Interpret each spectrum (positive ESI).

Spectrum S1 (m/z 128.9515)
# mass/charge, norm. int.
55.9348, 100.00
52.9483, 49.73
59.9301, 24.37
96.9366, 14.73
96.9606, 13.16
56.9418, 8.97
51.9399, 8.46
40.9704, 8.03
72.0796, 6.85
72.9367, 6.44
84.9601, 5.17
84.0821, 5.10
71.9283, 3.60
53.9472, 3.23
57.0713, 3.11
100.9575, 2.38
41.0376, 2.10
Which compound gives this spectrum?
Reads as inorganic or metal-containing ion. Confidence 0.80.

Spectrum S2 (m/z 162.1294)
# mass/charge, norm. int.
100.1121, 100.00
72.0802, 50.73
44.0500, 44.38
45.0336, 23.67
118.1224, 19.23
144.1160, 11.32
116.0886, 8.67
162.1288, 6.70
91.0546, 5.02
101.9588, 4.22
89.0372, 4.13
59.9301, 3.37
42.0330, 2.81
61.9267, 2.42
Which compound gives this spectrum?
Fragments with one fitting formula: 100.1121 C6H14N+, 91.0546 C7H7+, 72.0802 C4H10N+, 44.0500 C2H6N+. No formula scored well. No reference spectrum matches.

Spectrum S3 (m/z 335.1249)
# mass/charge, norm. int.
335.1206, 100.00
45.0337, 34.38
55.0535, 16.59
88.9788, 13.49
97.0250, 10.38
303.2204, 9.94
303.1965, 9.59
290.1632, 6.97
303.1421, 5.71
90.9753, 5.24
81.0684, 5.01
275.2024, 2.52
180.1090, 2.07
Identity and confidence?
Fragments with one fitting formula: 55.0535 C4H7+, 45.0337 C2H5O+. Tentative formulas, best first: C14H24O7P+ 0.33. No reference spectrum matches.

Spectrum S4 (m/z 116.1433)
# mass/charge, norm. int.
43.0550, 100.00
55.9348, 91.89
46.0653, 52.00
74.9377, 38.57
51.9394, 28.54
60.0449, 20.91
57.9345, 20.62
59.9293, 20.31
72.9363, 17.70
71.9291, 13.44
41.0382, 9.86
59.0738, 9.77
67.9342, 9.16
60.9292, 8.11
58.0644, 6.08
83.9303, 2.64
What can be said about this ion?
Ion C7H18N+, likely [M+H]+ of C7H17N; structure open. Some main peaks are unassigned, so the spectrum may be mixed.

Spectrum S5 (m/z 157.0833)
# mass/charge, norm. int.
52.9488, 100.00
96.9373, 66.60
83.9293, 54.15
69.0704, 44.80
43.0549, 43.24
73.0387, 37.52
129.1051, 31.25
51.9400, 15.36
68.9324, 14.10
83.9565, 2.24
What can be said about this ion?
Reads as inorganic or metal-containing ion. Confidence 0.80.

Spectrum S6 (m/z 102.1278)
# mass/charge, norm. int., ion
58.0651, 100.00, C3H8N+ (loss of C3H8)
74.0966, 54.39, C4H12N+ (loss of C2H4)
46.0653, 51.86, C2H8N+ (loss of C4H8)
102.1276, 33.62, precursor
72.0810, 23.80, C4H10N+ (loss of C2H6)
44.0502, 19.46, C2H6N+ (loss of C4H10)
41.0390, 14.12, C3H5+ (loss of C3H11N)
46.0288, 7.20, 
57.0700, 5.49, C4H9+ (loss of C2H7N)
72.9369, 4.52, 
74.0585, 4.06, 
73.9334, 2.26, 
Which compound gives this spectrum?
Likely Triethylamine, CCN(CC)CC (C6H15N, [M+H]+). Likely class: Organonitrogen compounds. Confidence 0.80.
Chance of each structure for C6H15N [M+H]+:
Triethylamine, CCN(CC)CC: 0.80
not listed: 0.20

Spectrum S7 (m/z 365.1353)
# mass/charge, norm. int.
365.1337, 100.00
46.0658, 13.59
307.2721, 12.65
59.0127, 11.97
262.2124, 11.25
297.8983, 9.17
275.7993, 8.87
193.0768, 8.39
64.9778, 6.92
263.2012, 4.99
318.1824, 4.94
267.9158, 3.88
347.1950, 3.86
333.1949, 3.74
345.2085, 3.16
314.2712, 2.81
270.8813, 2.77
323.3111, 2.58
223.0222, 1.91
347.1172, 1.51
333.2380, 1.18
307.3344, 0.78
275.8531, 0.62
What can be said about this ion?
Fragments with one fitting formula: 59.0127 C2H3O2+, 46.0658 C2H8N+. No formula scored well. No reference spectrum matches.

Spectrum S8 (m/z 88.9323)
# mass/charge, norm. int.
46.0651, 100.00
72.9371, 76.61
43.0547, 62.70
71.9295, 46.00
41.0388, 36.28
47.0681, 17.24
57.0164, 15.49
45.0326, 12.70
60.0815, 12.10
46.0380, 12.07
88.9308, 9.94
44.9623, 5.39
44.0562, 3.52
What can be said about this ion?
Probably not a sample metabolite as such: iron adduct ion, FeHO2+. Confidence 0.97.

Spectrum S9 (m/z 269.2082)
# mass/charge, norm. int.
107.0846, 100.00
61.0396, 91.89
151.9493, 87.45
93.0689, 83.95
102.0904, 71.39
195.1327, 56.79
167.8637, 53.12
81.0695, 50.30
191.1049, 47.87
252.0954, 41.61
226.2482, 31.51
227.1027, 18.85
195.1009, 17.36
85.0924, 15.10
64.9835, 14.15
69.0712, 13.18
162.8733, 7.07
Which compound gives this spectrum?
Fragments with one fitting formula: 93.0689 C7H9+. No formula scored well. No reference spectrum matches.

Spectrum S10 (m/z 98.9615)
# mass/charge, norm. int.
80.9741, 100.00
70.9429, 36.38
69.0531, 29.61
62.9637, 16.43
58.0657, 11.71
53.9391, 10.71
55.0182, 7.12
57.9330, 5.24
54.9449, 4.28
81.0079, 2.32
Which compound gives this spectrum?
Reads as inorganic or metal-containing ion. Confidence 0.80.

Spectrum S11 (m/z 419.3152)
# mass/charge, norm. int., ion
85.1009, 100.00, C6H13+
149.0217, 74.46, 
71.0853, 70.17, C5H11+
57.0701, 56.93, C4H9+
43.0547, 15.69, C3H7+
128.1496, 11.15, 
74.0961, 9.22, 
165.0556, 7.76, 
238.0803, 7.75, 
150.0247, 5.70, 
55.0546, 5.17, C4H7+
302.1934, 3.45, 
293.2361, 3.20, 
293.1328, 3.16, 
369.8043, 3.06, 
64.9772, 2.84, 
285.2149, 2.66, 
282.7884, 2.48, 
341.8442, 2.42, 
159.0781, 2.33, 
86.0621, 2.04, 
Best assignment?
Ion formula probably C26H43O4+. This spectrum alone may not be enough to confirm it. Confidence 0.72.

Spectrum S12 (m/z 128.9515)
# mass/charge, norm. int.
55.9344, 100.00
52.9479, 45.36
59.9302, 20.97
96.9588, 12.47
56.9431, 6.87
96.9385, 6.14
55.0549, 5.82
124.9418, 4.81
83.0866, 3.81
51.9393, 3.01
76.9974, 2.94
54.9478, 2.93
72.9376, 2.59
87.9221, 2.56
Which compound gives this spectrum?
Reads as inorganic or metal-containing ion. Confidence 0.80.

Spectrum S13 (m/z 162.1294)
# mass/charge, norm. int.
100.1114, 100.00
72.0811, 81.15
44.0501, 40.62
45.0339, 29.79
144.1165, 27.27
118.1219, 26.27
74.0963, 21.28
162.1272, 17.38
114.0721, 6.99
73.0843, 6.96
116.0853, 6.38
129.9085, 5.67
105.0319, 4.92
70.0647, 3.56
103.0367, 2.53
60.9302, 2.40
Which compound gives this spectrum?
Fragments with one fitting formula: 100.1114 C6H14N+, 74.0963 C4H12N+, 72.0811 C4H10N+, 44.0501 C2H6N+. No formula scored well. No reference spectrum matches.

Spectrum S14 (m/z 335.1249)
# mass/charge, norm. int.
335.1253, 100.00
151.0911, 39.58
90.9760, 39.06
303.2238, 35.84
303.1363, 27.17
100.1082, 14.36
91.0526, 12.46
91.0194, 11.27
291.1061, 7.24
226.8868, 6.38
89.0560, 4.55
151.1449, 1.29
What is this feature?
Ion formula probably C19H20NaO4+.

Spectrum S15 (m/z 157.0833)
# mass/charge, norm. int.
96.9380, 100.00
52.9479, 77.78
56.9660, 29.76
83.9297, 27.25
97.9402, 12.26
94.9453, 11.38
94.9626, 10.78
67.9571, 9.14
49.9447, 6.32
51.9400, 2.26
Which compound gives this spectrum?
Reads as inorganic or metal-containing ion. Confidence 0.80.

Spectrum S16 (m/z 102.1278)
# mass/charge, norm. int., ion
58.0654, 100.00, C3H8N+ (loss of C3H8)
102.1273, 51.61, precursor
74.0965, 47.51, C4H12N+ (loss of C2H4)
46.0652, 36.11, C2H8N+ (loss of C4H8)
72.0808, 29.37, C4H10N+ (loss of C2H6)
44.0499, 16.10, C2H6N+ (loss of C4H10)
41.0391, 9.79, C3H5+ (loss of C3H11N)
57.0699, 5.65, C4H9+ (loss of C2H7N)
46.0289, 5.30, 
72.0451, 2.83, 
71.9519, 2.63, 
What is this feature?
Likely Triethylamine, CCN(CC)CC (C6H15N, [M+H]+). Likely class: Organonitrogen compounds. Confidence 0.80.
Chance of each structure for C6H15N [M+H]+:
Triethylamine, CCN(CC)CC: 0.80
not listed: 0.20

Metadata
Sample origin: Homo sapiens
MS platform: 6545 Q-TOF LC/MS
Dataset: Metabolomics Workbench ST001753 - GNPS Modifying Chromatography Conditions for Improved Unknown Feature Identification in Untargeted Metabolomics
